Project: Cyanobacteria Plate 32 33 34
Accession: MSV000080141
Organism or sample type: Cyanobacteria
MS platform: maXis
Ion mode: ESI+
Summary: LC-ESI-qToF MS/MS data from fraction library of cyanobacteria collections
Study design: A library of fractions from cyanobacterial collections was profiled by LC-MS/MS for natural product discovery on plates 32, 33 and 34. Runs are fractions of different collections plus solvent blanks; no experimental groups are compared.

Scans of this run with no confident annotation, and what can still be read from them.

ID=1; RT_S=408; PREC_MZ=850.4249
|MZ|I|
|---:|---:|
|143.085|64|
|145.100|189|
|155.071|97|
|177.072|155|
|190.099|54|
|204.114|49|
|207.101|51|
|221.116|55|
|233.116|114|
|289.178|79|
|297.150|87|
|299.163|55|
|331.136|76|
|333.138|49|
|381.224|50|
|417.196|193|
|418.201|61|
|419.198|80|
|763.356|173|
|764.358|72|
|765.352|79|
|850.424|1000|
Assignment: By mass alone: 155.071 C8H11O3+, 145.100 C11H13+, 143.085 C11H11+. Formula: undetermined. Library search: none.

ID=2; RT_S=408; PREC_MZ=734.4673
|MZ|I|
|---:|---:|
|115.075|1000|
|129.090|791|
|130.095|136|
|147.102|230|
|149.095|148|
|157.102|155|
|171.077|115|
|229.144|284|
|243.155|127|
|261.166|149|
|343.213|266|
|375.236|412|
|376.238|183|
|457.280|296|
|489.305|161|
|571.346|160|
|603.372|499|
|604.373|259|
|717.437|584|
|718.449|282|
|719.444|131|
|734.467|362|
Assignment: Ion formula probably C37H68NO13+. Confidence 0.51.
Fragment ions: 115.075 C6H11O2+ | 129.090 C7H13O2+ | 147.102 C7H15O3+ | 149.095 C10H13O+ | 157.102 C12H13+ | 229.144 C12H21O4+ | 343.213 C18H31O6+ | 375.236 C19H35O7+ | 457.280 C24H41O8+ | 489.305 C25H45O9+ | 571.346 C30H51O10+ | 603.372 C31H55O11+ | 604.373 C30H54NO11+ | 717.437 C37H65O13+ (loss of NH3) | 718.449 C37H66O13+• | 734.467 C37H68NO13+ precursor

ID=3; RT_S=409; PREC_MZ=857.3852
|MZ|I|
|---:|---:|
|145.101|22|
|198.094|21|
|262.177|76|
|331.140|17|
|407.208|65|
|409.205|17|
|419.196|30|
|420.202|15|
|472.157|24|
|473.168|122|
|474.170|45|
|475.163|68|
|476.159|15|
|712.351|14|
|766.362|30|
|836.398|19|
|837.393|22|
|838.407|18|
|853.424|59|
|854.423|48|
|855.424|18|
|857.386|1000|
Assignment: By mass alone: 145.101 C11H13+. Formula: undetermined. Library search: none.

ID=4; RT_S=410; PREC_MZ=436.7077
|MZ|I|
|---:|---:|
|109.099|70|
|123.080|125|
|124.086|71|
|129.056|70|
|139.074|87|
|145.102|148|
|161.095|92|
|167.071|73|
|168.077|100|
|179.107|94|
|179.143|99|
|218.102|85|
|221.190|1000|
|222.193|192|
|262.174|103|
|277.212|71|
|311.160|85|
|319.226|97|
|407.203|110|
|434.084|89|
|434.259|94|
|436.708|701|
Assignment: By mass alone: 145.102 C11H13+. Formula: undetermined. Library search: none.

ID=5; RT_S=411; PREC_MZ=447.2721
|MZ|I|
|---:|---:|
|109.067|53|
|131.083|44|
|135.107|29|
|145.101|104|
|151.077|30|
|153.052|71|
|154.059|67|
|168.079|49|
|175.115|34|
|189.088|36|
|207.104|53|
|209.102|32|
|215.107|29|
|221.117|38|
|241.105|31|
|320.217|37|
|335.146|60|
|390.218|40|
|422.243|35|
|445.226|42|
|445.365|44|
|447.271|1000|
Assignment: Ion formula probably C24H40NaO6+.

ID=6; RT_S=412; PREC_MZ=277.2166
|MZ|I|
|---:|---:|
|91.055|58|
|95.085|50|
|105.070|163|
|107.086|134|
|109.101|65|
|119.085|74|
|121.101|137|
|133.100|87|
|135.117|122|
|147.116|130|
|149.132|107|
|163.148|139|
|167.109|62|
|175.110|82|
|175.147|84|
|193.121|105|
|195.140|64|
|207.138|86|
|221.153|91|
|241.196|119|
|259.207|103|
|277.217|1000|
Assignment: Composition C18H29O2+; not identified further. A better scan would help confirm this. Confidence 0.98.
Fragment ions: 91.055 C7H7+ | 95.085 C7H11+ | 105.070 C8H9+ | 107.086 C8H11+ | 109.101 C8H13+ | 119.085 C9H11+ | 121.101 C9H13+ | 133.100 C10H13+ | 135.117 C10H15+ | 147.116 C11H15+ | 149.132 C11H17+ | 163.148 C12H19+ | 175.147 C13H19+ | 207.138 C13H19O2+ (loss of C5H10) | 221.153 C14H21O2+ (loss of C4H8) | 241.196 C18H25+ (loss of 2 H2O) | 259.207 C18H27O+ (loss of H2O) | 277.217 C18H29O2+ precursor

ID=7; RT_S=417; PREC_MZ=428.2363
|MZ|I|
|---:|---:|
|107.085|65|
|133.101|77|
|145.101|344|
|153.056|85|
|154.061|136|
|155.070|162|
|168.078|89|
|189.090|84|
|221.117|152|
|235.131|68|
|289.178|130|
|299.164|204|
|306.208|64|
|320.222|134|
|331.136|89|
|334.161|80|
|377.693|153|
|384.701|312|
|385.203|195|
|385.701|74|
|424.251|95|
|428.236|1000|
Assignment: By mass alone: 145.101 C11H13+, 133.101 C10H13+, 107.085 C8H11+. Formula: undetermined. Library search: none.

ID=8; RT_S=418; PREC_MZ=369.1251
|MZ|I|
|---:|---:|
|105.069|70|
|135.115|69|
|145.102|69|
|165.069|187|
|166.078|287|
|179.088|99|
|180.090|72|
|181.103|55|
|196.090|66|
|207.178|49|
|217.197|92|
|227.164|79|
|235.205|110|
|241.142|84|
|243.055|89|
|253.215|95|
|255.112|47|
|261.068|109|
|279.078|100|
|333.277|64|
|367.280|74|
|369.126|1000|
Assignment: Ion C21H22O4P+, likely [M+H]+ of C21H21O4P; structure open.
